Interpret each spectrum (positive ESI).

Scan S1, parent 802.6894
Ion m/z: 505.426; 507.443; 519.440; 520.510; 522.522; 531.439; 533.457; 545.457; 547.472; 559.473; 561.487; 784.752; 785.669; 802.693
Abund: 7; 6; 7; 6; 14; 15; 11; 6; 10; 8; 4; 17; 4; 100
label: C32H57O4+; C32H59O4+; C33H59O4+; C34H66NO2+; -; C34H59O4+; C34H61O4+; C35H61O4+; C35H63O4+; C36H63O4+; C36H65O4+; -; C50H89O6+ (NH3 lost); precursor
Interpretation: Tentative composition C50H92NO6+. (p = 0.66). Retention time: 9.6 min.

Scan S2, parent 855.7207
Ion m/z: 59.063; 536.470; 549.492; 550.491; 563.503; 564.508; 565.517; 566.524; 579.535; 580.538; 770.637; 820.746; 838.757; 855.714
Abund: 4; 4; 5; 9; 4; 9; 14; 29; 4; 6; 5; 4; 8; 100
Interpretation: Tentative composition C53H95N2O6+. Another ion of the same compound would help confirm this. Retention time: 9.6 min.

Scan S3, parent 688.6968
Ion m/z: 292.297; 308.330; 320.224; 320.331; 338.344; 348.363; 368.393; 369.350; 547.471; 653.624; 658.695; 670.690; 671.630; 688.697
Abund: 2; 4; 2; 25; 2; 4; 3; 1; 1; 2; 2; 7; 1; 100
label: -; C21H42N+; -; C22H42N+; C22H44NO+; C24H46N+; -; C27H45+; -; -; -; C46H88NO+ (H2O lost); -; precursor
Interpretation: Tentatively the lipid Cer 46:1;O2 (C46H91NO3, [M+H-H2O]+). (p = 0.68). Retention time: 9.6 min.

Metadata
Organism: Homo sapiens
Material: cultured liver cells
Method: positive mode QTOF
Strain: Huh-7
Title: Metabolomics Workbench ST000665 - GNPS - Nonalcoholic fatty liver disease (NAFLD) Studies
